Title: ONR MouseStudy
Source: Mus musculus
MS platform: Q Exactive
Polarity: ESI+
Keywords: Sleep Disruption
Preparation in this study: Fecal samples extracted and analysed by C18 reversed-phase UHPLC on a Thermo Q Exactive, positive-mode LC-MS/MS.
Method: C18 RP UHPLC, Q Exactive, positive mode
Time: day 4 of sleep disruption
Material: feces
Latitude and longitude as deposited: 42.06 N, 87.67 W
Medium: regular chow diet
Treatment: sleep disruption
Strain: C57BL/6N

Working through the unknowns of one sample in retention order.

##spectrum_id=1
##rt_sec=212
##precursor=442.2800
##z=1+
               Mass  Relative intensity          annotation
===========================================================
           442.2817                 999 C23H40NO7+ precursor
           177.0549                 460          C10H9O3+
           271.2380                 414
           228.0479                 380
            84.0810                 295
           325.0996                 292
            70.0655                 282
           301.2116                 281
           130.0865                 257
           145.0285                 213           C9H5O2+
            95.0856                 176            C7H11+
           119.0857                 172            C9H11+
           221.1541                 167         C14H21O2+
            93.0700                 164             C7H9+
//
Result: Tentative composition C23H40NO7+. This ion alone may not settle the call. Confidence 0.62.

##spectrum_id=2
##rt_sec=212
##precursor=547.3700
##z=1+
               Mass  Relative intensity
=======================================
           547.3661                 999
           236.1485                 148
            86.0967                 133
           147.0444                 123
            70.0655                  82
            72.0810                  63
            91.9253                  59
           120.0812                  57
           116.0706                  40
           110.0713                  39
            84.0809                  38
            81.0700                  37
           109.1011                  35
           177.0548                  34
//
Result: By mass alone: 120.0812 C8H10N+, 116.0706 C5H10NO2+, 109.1011 C8H13+, 86.0967 C5H12N+, 84.0809 C5H10N+, 81.0700 C6H9+, 72.0810 C4H10N+, 70.0655 C4H8N+. Commonly read as 120.0812 (phenylalanine immonium), 86.0967 (leucine or isoleucine immonium), 84.0809 (lysine or pipecolate immonium), though other structures fit.

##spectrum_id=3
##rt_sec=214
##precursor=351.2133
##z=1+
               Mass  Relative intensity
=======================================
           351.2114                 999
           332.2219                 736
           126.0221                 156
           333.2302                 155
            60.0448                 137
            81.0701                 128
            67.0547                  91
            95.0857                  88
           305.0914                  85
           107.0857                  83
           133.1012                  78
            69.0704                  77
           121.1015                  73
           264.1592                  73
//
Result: By mass alone: 107.0857 C8H11+, 95.0857 C7H11+, 81.0701 C6H9+, 69.0704 C5H9+, 67.0547 C5H7+, 60.0448 C2H6NO+.

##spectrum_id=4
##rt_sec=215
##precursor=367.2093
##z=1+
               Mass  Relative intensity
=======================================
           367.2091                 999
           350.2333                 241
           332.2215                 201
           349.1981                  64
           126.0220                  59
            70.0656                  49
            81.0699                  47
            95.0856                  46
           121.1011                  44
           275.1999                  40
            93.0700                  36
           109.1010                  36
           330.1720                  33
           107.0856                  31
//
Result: Precursor loses H2O to 349.1981. By mass alone: 109.1010 C8H13+, 107.0856 C8H11+, 95.0856 C7H11+, 93.0700 C7H9+, 81.0699 C6H9+, 70.0656 C4H8N+. Commonly read as 70.0656 (proline immonium), though other structures fit.

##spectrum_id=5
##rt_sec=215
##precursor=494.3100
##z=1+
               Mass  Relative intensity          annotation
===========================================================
           287.1639                 999         C18H23O3+
           312.1953                 805        C17H28O5+•
           245.1535                 676         C16H21O2+
           304.1908                 633        C18H26NO3+
           258.1850                 480         C17H24NO+
           330.2063                 470        C20H28NO3+
           182.0813                 445         C9H12NO3+
           277.2165                 421         C18H29O2+
            81.0701                 414             C6H9+
           376.2128                 393        C21H30NO5+
           165.0548                 340           C9H9O3+
            67.0546                 332             C5H7+
           136.0759                 315          C8H10NO+
           109.1013                 285            C8H13+
//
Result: Ion C27H44NO7+, likely [M+H]+ of C27H43NO7; structure open. Confidence 0.87.

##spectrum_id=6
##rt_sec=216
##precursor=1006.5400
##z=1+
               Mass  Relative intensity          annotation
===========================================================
           201.1234                 999        C9H17N2O3+
           344.1456                 895
           120.0809                 821           C8H10N+
            86.0966                 809           C5H12N+
           229.1183                 684
            72.0812                 661           C4H10N+
           187.1079                 448        C8H15N2O3+
            70.0656                 293            C4H8N+
           233.1650                 258        C14H21N2O+
           215.1027                 209
           219.1493                 178        C13H19N2O+
           330.1811                 174
           247.1439                 153       C14H19N2O2+
           443.2136                 153
//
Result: Ion C47H76N9O15+, likely [M+H]+ of C47H75N9O15; structure open. Confidence 0.71.

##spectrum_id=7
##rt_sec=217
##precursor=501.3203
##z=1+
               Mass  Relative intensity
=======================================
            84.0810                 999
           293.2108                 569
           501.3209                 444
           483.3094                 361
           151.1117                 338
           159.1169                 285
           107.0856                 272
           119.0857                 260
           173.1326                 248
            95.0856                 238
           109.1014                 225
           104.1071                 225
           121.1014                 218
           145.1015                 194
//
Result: Formula candidates: C25H45N2O8+ (96% of fragment height). Precursor loses H2O to 483.3094. By mass alone: 173.1326 C13H17+, 159.1169 C12H15+, 145.1015 C11H13+, 119.0857 C9H11+, 109.1014 C8H13+, 107.0856 C8H11+, 104.1071 C5H14NO+, 95.0856 C7H11+, 84.0810 C5H10N+. Commonly read as 104.1071 (choline), 84.0810 (lysine or pipecolate immonium), though other structures fit.

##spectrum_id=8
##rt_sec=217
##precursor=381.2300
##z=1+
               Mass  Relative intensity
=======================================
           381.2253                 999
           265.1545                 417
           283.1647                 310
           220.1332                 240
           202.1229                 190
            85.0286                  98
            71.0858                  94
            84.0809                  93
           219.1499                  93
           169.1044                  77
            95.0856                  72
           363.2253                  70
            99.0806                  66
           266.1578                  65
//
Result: By mass alone: 95.0856 C7H11+, 85.0286 C4H5O2+, 84.0809 C5H10N+, 71.0858 C5H11+. Commonly read as 84.0809 (lysine or pipecolate immonium), though other structures fit.

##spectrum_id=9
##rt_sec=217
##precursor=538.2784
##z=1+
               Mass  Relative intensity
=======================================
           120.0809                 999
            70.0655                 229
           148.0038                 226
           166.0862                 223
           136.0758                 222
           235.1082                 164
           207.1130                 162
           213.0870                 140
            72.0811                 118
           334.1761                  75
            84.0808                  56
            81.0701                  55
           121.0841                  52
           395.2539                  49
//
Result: By mass alone: 120.0809 C8H10N+, 84.0808 C5H10N+, 81.0701 C6H9+, 72.0811 C4H10N+, 70.0655 C4H8N+. Commonly read as 120.0809 (phenylalanine immonium), 70.0655 (proline immonium), though other structures fit.

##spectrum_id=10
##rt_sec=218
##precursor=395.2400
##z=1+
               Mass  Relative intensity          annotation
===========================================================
           395.2437                 999 C20H36NaO6+ precursor
           189.1122                 894          C9H17O4+
           125.0961                 557           C8H13O+
           277.2162                 498         C18H29O2+
            97.1012                 358            C7H13+
            95.0856                 332            C7H11+
           279.2315                 306
            81.0702                 301             C6H9+
           109.1012                 221            C8H13+
            83.0857                 215            C6H11+
            67.0546                 198             C5H7+
           107.0856                 194            C8H11+
           295.2255                 186
           171.1022                 184          C9H15O3+
//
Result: Ion C20H36NaO6+, likely [M+Na]+ of C20H36O6; structure open. This scan alone may not settle the call. Confidence 0.72.

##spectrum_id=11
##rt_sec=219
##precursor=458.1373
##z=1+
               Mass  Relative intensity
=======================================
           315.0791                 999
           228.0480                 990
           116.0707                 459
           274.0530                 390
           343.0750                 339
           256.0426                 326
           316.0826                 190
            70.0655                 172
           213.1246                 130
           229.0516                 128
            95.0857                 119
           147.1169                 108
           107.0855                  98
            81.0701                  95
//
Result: Formula candidates: C22H24N3O6S+ (100% of fragment height). By mass alone: 147.1169 C11H15+, 116.0707 C5H10NO2+, 107.0855 C8H11+, 95.0857 C7H11+, 81.0701 C6H9+, 70.0655 C4H8N+. Commonly read as 70.0655 (proline immonium), though other structures fit.

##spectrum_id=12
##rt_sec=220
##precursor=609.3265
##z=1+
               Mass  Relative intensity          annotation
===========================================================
           180.1020                 999        C10H14NO2+
           303.1697                 394       C17H23N2O3+
           181.1055                 120
           124.0757                 101          C7H10NO+
           304.1729                  97
           484.2444                  64       C26H34N3O6+
           182.0816                  47         C9H12NO3+
           164.0704                  43         C9H10NO2+
           287.1385                  35
            70.0655                  29
            86.0965                  27
           317.1499                  26
           122.0711                  25
//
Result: Tentative composition C33H45N4O7+. Confidence 0.52.

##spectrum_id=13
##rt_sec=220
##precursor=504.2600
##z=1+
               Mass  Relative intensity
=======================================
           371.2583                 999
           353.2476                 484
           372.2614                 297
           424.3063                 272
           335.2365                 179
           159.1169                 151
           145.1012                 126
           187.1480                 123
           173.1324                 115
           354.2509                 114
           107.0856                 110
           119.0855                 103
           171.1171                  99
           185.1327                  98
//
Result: Composition C24H42NO8S+; not identified further. This scan alone may not settle the call.

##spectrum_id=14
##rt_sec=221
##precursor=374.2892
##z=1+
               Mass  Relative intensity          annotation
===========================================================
           228.0480                 999
           355.2632                 381
           274.0531                 224
            81.0700                 212             C6H9+
           125.0962                 206           C8H13O+
            95.0857                 202            C7H11+
           159.1171                 183           C12H15+
           107.0856                 175            C8H11+
           109.1013                 155            C8H13+
           121.1011                 152
           275.2002                 150         C18H27O2+
           356.2654                 146
           147.1168                 143           C11H15+
           133.1013                 142
//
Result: Tentative composition C20H40NO5+. Confidence 0.82.

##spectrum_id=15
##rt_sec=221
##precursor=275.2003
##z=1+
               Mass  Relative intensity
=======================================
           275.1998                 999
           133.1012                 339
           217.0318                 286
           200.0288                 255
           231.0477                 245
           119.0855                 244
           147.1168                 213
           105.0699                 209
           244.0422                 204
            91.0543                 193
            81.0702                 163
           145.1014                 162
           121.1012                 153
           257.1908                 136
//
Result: Precursor loses H2O to 257.1908. By mass alone: 147.1168 C11H15+, 145.1014 C11H13+, 119.0855 C9H11+, 105.0699 C8H9+, 91.0543 C7H7+, 81.0702 C6H9+. Commonly read as 91.0543 (benzyl or tropylium), though other structures fit.
